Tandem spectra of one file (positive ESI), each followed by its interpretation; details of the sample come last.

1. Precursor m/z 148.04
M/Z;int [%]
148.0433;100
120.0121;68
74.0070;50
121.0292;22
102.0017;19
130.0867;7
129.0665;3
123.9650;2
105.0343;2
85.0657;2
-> Formula: undetermined. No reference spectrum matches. RT = 657 s

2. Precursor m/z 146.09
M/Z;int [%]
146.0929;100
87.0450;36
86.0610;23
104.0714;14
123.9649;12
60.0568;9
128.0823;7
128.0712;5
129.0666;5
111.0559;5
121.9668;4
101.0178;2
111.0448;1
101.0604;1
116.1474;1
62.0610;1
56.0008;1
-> Formula: undetermined. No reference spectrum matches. RT = 692 s

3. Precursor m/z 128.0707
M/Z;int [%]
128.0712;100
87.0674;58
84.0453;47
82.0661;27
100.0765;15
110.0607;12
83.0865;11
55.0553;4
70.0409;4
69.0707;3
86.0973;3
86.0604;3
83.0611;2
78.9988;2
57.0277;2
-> By mass alone: 110.0607 C6H8NO+, 100.0765 C5H10NO+, 86.0604 C4H8NO+, 84.0453 C4H6NO+, 82.0661 C5H8N+, 69.0707 C5H9+. Formula: undetermined. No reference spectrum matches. RT = 700 s

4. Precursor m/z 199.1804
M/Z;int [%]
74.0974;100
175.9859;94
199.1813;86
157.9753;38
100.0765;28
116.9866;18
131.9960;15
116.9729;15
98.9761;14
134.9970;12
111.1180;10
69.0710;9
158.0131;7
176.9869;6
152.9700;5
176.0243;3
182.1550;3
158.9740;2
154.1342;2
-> By mass alone: 111.1180 C8H15+, 100.0765 C5H10NO+, 74.0974 C4H12N+. Formula: undetermined. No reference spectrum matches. RT = 733 s

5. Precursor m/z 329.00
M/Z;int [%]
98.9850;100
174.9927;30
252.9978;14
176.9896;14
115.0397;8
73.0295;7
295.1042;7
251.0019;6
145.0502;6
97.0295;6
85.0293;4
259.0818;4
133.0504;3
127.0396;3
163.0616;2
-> By mass alone: 115.0397 C5H7O3+, 97.0295 C5H5O2+, 73.0295 C3H5O2+. Formula: undetermined. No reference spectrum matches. RT = 741 s

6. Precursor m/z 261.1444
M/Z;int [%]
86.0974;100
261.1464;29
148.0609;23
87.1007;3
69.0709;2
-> By mass alone: 86.0974 C5H12N+. Formula: undetermined. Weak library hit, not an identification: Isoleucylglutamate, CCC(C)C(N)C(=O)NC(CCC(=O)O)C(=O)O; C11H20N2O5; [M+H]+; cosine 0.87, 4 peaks. RT = 746 s

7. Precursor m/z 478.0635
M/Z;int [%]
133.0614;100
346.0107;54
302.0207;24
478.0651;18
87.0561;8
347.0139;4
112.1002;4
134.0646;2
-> By mass alone: 87.0561 C3H7N2O+. Formula: undetermined. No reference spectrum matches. RT = 747 s

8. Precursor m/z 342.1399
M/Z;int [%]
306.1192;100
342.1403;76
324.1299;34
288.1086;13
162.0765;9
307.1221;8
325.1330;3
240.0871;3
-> Formula: undetermined. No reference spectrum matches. RT = 757 s

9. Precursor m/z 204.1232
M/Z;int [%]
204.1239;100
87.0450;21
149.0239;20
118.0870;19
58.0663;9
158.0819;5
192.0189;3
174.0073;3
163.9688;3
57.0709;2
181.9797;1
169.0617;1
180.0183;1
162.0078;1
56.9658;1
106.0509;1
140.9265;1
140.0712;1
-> By mass alone: 158.0819 C7H12NO3+, 118.0870 C5H12NO2+, 87.0450 C4H7O2+. Formula: undetermined. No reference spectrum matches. RT = 765 s

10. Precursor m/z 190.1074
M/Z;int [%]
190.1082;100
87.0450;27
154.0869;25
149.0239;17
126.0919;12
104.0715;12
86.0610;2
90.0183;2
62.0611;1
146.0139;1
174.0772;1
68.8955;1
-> By mass alone: 126.0919 C7H12NO+, 104.0715 C4H10NO2+, 87.0450 C4H7O2+, 86.0610 C4H8NO+. Formula: undetermined. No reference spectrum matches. RT = 766 s

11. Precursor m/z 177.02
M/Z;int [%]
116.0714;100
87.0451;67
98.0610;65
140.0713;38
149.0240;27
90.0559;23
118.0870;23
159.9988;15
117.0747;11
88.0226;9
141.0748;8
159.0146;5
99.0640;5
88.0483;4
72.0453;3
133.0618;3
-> By mass alone: 98.0610 C5H8NO+. Formula: undetermined. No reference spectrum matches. RT = 769 s

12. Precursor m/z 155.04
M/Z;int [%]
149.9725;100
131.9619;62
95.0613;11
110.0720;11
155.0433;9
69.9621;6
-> By mass alone: 95.0613 C5H7N2+. Formula: undetermined. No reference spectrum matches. RT = 791 s

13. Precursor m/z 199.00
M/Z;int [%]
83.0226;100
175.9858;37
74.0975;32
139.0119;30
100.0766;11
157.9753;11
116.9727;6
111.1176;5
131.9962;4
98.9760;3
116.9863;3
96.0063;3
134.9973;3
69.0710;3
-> Formula: undetermined. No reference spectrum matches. RT = 815 s

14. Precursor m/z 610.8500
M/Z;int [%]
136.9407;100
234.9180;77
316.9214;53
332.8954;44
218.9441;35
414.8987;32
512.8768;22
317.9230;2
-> Likely inorganic or metal-containing ion. Confidence 0.80. RT = 827 s

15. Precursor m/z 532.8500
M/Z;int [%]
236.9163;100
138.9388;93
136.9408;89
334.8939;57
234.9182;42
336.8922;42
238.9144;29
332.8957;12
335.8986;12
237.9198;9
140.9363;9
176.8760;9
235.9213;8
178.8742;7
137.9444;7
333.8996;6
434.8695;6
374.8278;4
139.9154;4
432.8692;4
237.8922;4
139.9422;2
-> Likely inorganic or metal-containing ion. Confidence 0.80. RT = 860 s

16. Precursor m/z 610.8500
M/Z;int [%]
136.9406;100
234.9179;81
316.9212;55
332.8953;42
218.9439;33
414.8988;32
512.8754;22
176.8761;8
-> Likely inorganic or metal-containing ion. Confidence 0.80. RT = 870 s

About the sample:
Sample origin: Avena barbata
Mass spectrometer: Q Exactive
Preparation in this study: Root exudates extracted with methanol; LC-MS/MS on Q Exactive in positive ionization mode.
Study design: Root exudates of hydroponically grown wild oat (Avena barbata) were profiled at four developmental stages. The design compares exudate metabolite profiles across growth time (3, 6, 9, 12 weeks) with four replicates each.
Sample metadata: extract: methanol; setting: hydroponic culture; time: 12 weeks; method: positive mode, MS/MS, Q Exactive; material: root exudate
Study: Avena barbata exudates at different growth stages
